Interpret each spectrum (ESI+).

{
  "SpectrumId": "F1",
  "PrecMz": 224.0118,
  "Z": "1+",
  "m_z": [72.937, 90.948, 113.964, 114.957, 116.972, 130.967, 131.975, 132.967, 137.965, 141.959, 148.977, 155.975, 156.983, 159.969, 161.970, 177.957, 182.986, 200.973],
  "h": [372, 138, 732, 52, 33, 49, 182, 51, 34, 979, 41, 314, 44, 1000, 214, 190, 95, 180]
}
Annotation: Reads as inorganic or metal-containing ion. Confidence 0.80. Eluted at 6.1 min.

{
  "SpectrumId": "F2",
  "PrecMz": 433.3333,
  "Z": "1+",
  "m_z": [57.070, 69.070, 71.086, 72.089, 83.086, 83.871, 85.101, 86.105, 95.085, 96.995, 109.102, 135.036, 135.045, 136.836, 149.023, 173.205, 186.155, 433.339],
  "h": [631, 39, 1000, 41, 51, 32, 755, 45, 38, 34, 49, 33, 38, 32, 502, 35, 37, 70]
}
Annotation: Ion C27H45O4+, likely [M+H]+ of C27H44O4; structure open. Class: Benzene and substituted derivatives. Confidence 0.91. Eluted at 6.2 min.
Chance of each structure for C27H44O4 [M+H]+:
  CC(C)CCCCCCCOC(=O)c1ccccc1C(=O)OCCCCCCC(C)C: 0.14
  2-O-decyl 1-O-nonyl benzene-1,2-dicarboxylate, CCCCCCCCCCOC(=O)c1ccccc1C(=O)OCCCCCCCCC: 0.09
  not listed: 0.77
Annotated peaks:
  57.070 = C4H9+
  71.086 = C5H11+
  83.086 = C6H11+
  85.101 = C6H13+
  109.102 = C8H13+
  149.023 = C8H5O3+

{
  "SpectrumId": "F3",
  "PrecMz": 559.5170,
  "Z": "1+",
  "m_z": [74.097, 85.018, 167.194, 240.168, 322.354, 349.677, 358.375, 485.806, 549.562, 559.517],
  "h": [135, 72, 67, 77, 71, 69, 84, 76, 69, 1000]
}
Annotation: Composition C34H68N2NaO2+; not identified further. Another ion of the same compound would help confirm this. Eluted at 6.2 min.

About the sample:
Organism or sample type: Mus musculus
Mass spectrometer: Q Exactive
Time: 10 weeks
Material: blood plasma
Title: 2018 Mouse intermittent hypoxia (IH) - Blood plasma
Keywords: intermittent hypoxia, Blood plasma
MassIVE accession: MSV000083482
